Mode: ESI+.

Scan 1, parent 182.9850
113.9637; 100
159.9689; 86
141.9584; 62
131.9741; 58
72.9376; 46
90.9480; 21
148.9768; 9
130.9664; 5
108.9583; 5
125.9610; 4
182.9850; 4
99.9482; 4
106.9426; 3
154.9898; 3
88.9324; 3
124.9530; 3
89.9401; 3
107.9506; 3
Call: Reads as inorganic or metal-containing ion. (p = 0.80). Retention time: 4.2 min.

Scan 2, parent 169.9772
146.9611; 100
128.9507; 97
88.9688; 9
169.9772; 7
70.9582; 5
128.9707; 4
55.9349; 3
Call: Reads as inorganic or metal-containing ion. (p = 0.80). Retention time: 4.7 min.

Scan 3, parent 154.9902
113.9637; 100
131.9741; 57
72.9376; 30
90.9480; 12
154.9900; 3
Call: Reads as inorganic or metal-containing ion. (p = 0.80). Retention time: 5.2 min.

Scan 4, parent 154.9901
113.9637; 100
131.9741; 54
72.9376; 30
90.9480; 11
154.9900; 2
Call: Reads as inorganic or metal-containing ion. (p = 0.80). Retention time: 4.2 min.

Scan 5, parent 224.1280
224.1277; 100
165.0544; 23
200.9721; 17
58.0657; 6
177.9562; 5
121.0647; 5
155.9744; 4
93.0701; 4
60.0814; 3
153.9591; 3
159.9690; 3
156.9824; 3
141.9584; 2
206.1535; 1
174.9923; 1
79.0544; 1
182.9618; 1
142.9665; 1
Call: Tentative composition C12H18NO3+. (p = 0.66). Retention time: 5.4 min.
Assigned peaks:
  58.0657 C3H8N+
  60.0814 C3H10N+
  79.0544 C6H7+
  93.0701 C7H9+
  121.0647 C8H9O+
  165.0544 C9H9O3+ (C3H9N lost)
  224.1277 C12H18NO3+ (precursor)

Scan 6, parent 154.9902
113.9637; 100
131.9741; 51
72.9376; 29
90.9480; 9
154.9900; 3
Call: Reads as inorganic or metal-containing ion. (p = 0.80). Retention time: 5.5 min.

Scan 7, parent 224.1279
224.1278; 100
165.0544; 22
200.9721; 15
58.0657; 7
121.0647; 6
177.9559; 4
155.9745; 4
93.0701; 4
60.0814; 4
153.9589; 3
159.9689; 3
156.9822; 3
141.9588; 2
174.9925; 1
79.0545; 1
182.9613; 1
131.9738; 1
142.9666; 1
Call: Tentative composition C12H18NO3+. (p = 0.66). Retention time: 5.1 min.
Assigned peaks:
  58.0657 C3H8N+
  60.0814 C3H10N+
  79.0545 C6H7+
  93.0701 C7H9+
  121.0647 C8H9O+
  165.0544 C9H9O3+ (C3H9N lost)
  224.1278 C12H18NO3+ (precursor)

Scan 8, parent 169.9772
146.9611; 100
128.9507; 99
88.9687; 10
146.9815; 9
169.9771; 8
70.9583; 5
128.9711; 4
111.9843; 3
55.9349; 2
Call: Reads as inorganic or metal-containing ion. (p = 0.80). Retention time: 5.4 min.

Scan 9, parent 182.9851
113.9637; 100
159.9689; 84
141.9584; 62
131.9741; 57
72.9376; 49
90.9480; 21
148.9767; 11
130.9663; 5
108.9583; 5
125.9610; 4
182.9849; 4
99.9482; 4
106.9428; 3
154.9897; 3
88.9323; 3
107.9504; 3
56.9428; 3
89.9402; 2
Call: Reads as inorganic or metal-containing ion. (p = 0.80). Retention time: 4.8 min.

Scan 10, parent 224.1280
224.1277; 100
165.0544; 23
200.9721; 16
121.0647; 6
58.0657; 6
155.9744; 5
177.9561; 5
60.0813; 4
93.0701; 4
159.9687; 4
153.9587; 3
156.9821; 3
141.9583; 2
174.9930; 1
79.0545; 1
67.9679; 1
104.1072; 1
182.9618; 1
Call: Tentative composition C12H18NO3+. (p = 0.66). Retention time: 4.8 min.
Assigned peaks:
  58.0657 C3H8N+
  60.0813 C3H10N+
  79.0545 C6H7+
  93.0701 C7H9+
  104.1072 C5H14NO+
  121.0647 C8H9O+
  165.0544 C9H9O3+ (C3H9N lost)
  224.1277 C12H18NO3+ (precursor)

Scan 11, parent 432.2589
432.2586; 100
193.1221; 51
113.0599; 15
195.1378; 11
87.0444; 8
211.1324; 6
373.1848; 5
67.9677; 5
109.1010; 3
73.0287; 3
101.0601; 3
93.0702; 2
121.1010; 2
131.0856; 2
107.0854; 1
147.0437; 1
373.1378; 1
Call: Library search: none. Ranked ion formulas (unconfirmed): C21H38NO8+ (91% of fragment height). Under C21H38NO8+: main product ions: 373.1848 C18H29O8+, 211.1324 C12H19O3+, 195.1378 C12H19O2+, 193.1221 C12H17O2+, 121.1010 C9H13+, 113.0599 C6H9O2+, 109.1010 C8H13+, 101.0601 C5H9O2+, 93.0702 C7H9+, 87.0444 C4H7O2+, 73.0287 C3H5O2+. Losses from the precursor: C3H9N to 373.1848. Retention time: 4.8 min.

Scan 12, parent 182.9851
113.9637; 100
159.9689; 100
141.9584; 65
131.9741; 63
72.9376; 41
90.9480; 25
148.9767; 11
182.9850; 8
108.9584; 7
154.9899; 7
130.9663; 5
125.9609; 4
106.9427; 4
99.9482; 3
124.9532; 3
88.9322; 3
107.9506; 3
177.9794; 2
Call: Reads as inorganic or metal-containing ion. (p = 0.80). Retention time: 5.7 min.

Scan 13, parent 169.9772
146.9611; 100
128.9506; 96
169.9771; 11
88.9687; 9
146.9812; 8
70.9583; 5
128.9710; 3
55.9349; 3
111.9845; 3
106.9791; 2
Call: Reads as inorganic or metal-containing ion. (p = 0.80). Retention time: 5.6 min.

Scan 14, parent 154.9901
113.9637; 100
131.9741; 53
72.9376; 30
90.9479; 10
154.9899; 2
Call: Reads as inorganic or metal-containing ion. (p = 0.80). Retention time: 4.4 min.

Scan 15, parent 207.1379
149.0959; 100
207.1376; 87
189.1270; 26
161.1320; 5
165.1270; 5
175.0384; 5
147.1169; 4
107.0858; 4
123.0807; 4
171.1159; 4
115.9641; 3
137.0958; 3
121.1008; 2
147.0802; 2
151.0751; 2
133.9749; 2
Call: Composition C13H19O2+; not identified further. This scan alone may not settle the call. (p = 0.95). Retention time: 5.6 min.
Assigned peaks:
  107.0858 C8H11+
  147.1169 C11H15+ (C2H4O2 lost)
  149.0959 C10H13O+ (C3H6O lost)
  161.1320 C12H17+ (CH2O2 lost)
  165.1270 C11H17O+ (C2H2O lost)
  189.1270 C13H17O+ (H2O lost)
  207.1376 C13H19O2+ (precursor)

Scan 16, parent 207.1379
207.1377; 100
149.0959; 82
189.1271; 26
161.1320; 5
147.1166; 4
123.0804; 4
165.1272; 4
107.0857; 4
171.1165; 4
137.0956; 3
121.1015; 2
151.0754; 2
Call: Tentative composition C13H19O2+. This scan alone may not settle the call. (p = 0.89). Retention time: 5.5 min.
Assigned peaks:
  107.0857 C8H11+
  123.0804 C8H11O+ (C5H8O lost)
  137.0956 C9H13O+ (C4H6O lost)
  147.1166 C11H15+ (C2H4O2 lost)
  149.0959 C10H13O+ (C3H6O lost)
  161.1320 C12H17+ (CH2O2 lost)
  165.1272 C11H17O+ (C2H2O lost)
  171.1165 C13H15+ (2 H2O lost)
  189.1271 C13H17O+ (H2O lost)
  207.1377 C13H19O2+ (precursor)

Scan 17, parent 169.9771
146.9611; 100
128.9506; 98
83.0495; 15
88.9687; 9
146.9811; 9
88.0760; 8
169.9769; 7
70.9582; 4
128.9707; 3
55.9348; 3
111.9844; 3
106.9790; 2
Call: Reads as inorganic or metal-containing ion. (p = 0.80). Retention time: 4.3 min.

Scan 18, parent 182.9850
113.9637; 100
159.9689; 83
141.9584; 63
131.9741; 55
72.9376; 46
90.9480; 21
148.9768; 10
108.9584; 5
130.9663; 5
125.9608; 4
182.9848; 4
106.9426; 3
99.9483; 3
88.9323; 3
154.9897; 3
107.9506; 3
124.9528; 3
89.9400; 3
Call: Reads as inorganic or metal-containing ion. (p = 0.80). Retention time: 4.4 min.

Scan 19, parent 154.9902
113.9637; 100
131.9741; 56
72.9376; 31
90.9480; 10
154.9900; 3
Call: Reads as inorganic or metal-containing ion. (p = 0.80). Retention time: 4.8 min.

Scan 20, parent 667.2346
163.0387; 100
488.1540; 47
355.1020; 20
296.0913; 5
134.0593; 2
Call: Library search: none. Ranked ion formulas (unconfirmed): C30H39N2O15+ (81% of fragment height). Retention time: 5.6 min.

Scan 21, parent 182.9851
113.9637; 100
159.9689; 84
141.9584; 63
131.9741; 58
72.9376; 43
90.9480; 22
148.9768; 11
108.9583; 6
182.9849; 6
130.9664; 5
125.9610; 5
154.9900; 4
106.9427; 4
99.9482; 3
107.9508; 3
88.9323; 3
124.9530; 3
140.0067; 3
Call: Reads as inorganic or metal-containing ion. (p = 0.80). Retention time: 5.2 min.

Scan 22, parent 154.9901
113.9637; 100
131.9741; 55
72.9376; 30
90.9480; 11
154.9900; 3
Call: Reads as inorganic or metal-containing ion. (p = 0.80). Retention time: 5.0 min.

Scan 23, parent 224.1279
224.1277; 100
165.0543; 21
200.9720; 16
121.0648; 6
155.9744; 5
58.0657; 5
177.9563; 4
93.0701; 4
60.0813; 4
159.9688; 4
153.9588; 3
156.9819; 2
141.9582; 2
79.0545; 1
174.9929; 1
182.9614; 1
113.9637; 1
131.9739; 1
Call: Tentative composition C12H18NO3+. (p = 0.66). Retention time: 5.7 min.
Assigned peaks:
  58.0657 C3H8N+
  60.0813 C3H10N+
  79.0545 C6H7+
  93.0701 C7H9+
  121.0648 C8H9O+
  165.0543 C9H9O3+ (C3H9N lost)
  224.1277 C12H18NO3+ (precursor)

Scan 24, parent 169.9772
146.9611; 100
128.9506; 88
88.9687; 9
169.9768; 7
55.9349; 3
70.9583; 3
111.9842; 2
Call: Reads as inorganic or metal-containing ion. (p = 0.80). Retention time: 4.5 min.

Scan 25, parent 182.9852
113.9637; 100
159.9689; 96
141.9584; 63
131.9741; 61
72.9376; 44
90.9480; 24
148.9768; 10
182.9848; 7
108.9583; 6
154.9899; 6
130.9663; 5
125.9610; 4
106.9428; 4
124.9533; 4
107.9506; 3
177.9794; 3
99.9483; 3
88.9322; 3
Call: Reads as inorganic or metal-containing ion. (p = 0.80). Retention time: 5.5 min.

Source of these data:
Source: Solanum
Mass spectrometer: Q Exactive Plus
Preparation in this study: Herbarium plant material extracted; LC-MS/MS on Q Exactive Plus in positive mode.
Material: herbarium plant specimen
Method: positive mode, Q Exactive Plus
Data set: RFA Herbarium Solanum samples 2018
Keywords: Solanum, Herbarium
